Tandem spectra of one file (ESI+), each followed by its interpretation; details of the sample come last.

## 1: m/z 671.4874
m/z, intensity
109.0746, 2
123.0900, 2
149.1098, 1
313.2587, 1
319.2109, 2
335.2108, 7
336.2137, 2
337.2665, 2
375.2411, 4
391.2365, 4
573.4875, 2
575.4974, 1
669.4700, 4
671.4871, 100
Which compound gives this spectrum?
No confident match or formula. Retention 6.9 min.

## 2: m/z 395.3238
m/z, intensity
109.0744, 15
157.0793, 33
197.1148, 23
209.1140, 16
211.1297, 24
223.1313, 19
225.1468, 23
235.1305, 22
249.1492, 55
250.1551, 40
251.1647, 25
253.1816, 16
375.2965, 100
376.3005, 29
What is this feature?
Unknown. Retention 6.6 min.

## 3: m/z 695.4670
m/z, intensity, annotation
158.0591, 12, 
194.0846, 15, 
263.2246, 13, 
337.2632, 22, 
338.2644, 12, 
340.2784, 12, 
364.2757, 18, 
432.3243, 11, C27H44O4+•
523.4487, 15, 
597.4869, 100, C39H65O4+ (H3PO4 lost)
598.4910, 44, 
599.5016, 68, C39H67O4+ (HO4P lost)
600.5117, 15, C39H68O4+•
695.4693, 32, C39H68O8P+ (precursor)
What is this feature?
Likely the lipid PA 36:5 (C39H67O8P, [M+H]+). A better scan would help confirm this. Retention 7.0 min.

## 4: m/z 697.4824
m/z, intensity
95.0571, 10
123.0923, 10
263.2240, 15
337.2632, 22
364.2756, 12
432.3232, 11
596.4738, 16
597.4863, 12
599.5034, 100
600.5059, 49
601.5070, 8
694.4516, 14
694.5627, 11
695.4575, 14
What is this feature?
Ion formula C39H70O8P+; adduct and structure open. A better scan would help confirm this. Retention 6.7 min.

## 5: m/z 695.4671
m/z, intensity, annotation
194.0826, 10, 
261.2070, 9, C14H29O4+
263.2234, 12, 
337.2635, 21, 
364.2766, 13, C26H36O+•
523.4476, 10, 
541.4609, 13, C36H61O3+ (C3H7O5P lost)
595.4685, 8, 
597.4861, 100, C39H65O4+ (H3PO4 lost)
598.4899, 48, 
599.5018, 60, C39H67O4+ (HO4P lost)
600.5045, 19, 
693.6025, 46, 
695.4624, 19, C39H68O8P+ (precursor)
Annotation?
Best ion formula, uncertain: C39H68O8P+. Retention 6.9 min.

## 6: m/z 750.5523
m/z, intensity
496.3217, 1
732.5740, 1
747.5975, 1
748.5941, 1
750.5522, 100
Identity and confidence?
Best ion formula, uncertain: C43H76NO9+. A better scan would help confirm this. Retention 7.1 min.

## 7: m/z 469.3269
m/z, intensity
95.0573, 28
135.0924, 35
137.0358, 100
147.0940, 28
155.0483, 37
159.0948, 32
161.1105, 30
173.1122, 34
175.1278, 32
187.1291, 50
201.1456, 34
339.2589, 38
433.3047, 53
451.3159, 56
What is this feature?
Precursor loses H2O to 451.3159, 2 H2O to 433.3047. Retention 6.1 min.

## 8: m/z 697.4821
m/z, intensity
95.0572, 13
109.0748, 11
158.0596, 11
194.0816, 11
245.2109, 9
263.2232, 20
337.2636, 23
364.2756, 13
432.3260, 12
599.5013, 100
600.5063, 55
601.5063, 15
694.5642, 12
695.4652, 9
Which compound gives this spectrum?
Likely formula C39H69O8P ([M+H]+, ion C39H70O8P+). Retention 6.6 min.

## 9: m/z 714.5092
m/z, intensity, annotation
263.2244, 14, C17H29NO+•
337.2640, 16, 
364.2757, 8, 
456.3271, 10, 
474.3764, 9, 
475.3793, 8, C30H51O4+
573.4838, 19, 
599.5027, 100, 
600.5071, 37, 
621.4864, 19, C34H70O7P+ (C5H3NO lost)
711.4608, 11, 
711.5964, 38, 
712.4645, 8, 
712.6059, 11, 
Best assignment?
Likely formula C39H72NO8P ([M+H]+, ion C39H73NO8P+). Retention 6.4 min.

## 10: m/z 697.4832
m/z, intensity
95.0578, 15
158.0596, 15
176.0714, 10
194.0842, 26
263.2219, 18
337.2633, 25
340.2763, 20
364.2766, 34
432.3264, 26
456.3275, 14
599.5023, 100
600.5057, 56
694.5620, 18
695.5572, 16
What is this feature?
Likely formula C39H69O8P ([M+H]+, ion C39H70O8P+). Retention 6.5 min.

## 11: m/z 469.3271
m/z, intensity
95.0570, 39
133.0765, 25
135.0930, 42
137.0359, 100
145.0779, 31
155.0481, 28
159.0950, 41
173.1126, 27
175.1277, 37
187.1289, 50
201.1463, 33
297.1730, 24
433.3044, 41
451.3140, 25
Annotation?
Precursor loses H2O to 451.3140, 2 H2O to 433.3044. Small ions: 133.0765 C8H9N2+. Retention 6.2 min.

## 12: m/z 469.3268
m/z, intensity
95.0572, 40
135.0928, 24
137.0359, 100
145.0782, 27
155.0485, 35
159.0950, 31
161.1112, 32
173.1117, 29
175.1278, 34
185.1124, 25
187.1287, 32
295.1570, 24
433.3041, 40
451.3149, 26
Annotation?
Precursor loses H2O to 451.3149, 2 H2O to 433.3041. Retention 6.1 min.

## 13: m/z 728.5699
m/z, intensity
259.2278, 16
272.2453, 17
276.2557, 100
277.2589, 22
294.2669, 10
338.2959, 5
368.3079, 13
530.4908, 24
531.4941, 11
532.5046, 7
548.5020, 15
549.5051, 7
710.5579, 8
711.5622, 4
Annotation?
Best ion formula, uncertain: C41H78NO9+. A better scan would help confirm this. Retention 7.1 min.

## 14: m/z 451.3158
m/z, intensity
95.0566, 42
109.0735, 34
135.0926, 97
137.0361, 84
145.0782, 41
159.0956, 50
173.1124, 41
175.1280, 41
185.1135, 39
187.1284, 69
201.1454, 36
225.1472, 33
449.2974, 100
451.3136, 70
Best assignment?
Unassigned. Retention 6.2 min.

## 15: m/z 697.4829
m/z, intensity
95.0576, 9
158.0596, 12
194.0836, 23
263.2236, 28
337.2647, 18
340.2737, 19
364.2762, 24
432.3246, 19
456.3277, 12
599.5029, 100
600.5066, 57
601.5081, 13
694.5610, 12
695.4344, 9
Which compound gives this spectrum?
Likely formula C39H69O8P ([M+H]+, ion C39H70O8P+). Retention 6.5 min.

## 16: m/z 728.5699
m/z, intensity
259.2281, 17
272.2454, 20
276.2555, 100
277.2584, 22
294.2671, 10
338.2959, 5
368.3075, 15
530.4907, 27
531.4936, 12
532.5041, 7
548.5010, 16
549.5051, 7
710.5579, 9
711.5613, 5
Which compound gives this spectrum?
Best ion formula, uncertain: C41H78NO9+. A better scan would help confirm this. Retention 7.1 min.

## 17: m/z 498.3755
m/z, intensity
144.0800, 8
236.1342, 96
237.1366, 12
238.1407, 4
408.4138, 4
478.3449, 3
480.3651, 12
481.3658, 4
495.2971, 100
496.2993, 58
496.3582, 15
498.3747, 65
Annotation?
Precursor loses H2O to 480.3651. Small ions: 144.0800 C10H10N+. Retention 6.8 min.

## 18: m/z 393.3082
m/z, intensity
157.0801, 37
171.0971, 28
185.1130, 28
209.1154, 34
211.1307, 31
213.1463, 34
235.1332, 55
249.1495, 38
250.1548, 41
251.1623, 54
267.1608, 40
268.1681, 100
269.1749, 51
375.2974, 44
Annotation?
Precursor loses H2O to 375.2974. Retention 6.3 min.

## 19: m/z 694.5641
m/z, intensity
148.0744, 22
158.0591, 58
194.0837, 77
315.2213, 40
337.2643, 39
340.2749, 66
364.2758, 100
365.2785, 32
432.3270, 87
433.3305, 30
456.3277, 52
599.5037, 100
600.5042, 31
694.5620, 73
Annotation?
Unassigned. Retention 6.3 min.

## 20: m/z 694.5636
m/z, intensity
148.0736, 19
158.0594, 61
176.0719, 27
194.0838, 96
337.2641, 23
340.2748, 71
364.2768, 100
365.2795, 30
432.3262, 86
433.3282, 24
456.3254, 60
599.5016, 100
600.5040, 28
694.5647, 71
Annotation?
Not annotated. Retention 6.4 min.

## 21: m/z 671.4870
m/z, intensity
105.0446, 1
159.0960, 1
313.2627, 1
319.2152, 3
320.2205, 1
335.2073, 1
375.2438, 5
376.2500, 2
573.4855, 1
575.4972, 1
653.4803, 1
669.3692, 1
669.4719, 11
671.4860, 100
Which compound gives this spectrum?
Small ions: 105.0446 C6H5N2+. Retention 6.5 min.

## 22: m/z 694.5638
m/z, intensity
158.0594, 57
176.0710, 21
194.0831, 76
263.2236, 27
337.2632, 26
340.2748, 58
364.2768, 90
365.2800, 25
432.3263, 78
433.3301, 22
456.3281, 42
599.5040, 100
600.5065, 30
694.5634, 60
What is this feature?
Unassigned. Retention 6.4 min.

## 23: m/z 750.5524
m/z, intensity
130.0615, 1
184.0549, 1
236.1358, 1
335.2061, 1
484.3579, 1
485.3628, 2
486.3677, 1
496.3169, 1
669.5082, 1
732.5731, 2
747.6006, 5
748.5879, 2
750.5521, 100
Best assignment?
Best ion formula, uncertain: C43H76NO9+. A better scan would help confirm this. Retention 7.1 min.

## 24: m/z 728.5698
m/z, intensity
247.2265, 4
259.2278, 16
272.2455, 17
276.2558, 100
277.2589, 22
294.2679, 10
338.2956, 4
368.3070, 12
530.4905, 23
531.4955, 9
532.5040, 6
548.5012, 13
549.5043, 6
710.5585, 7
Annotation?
Best ion formula, uncertain: C41H78NO9+. A better scan would help confirm this. Retention 7.1 min.

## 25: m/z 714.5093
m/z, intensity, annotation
194.0842, 12, 
263.2220, 14, C14H31O4+
337.2638, 10, 
364.2757, 26, 
456.3316, 18, 
573.4887, 11, C37H65O4+ (C2H8NO4P lost)
575.5002, 16, C37H67O4+ (C2H6NO4P lost)
599.5029, 100, 
600.5073, 40, 
601.5112, 10, 
621.4850, 21, C34H70O7P+ (C5H3NO lost)
711.4624, 29, 
711.6002, 9, 
712.4598, 15, 
Identity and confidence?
Likely formula C39H72NO8P ([M+H]+, ion C39H73NO8P+). Retention 6.7 min.

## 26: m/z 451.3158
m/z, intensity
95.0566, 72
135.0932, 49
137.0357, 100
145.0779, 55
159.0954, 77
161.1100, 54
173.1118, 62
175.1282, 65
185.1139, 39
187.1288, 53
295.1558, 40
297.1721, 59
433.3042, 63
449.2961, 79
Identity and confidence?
Precursor loses H2O to 433.3042. Retention 6.1 min.

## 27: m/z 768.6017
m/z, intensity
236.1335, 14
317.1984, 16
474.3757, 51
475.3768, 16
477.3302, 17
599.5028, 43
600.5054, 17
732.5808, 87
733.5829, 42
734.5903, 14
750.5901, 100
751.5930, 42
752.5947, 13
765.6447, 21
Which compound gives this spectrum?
Precursor loses H2O to 750.5901, 2 H2O to 732.5808. Retention 6.3 min.

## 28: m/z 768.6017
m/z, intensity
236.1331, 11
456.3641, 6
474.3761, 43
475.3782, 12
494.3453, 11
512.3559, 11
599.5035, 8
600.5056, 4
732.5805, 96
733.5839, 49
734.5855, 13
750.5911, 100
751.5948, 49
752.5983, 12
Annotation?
Precursor loses H2O to 750.5911, 2 H2O to 732.5805. Retention 6.2 min.

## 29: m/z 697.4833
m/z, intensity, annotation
95.0577, 13, 
245.2122, 10, C14H29O3+
263.2224, 23, C14H31O4+
337.2668, 16, 
364.2754, 16, 
432.3256, 18, C27H44O4+•
596.4716, 10, 
597.4893, 13, C39H65O4+ (H5O4P lost)
599.5016, 100, C39H67O4+ (H3PO4 lost)
600.5072, 46, 
601.5161, 11, C39H69O4+ (HO4P lost)
694.4560, 20, 
694.5589, 19, 
695.4584, 17, 
What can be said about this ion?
Likely formula C39H69O8P ([M+H]+, ion C39H70O8P+). Retention 6.8 min.

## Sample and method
Source: Cortinarius athabascus
Mass spectrometer: impact HD
Setting: wild collected, mushroom festival, rural
Extract: methanol
Material: mushroom fruiting body tissue
Project: Mount Pisgah Mushrooms 2019 Samples
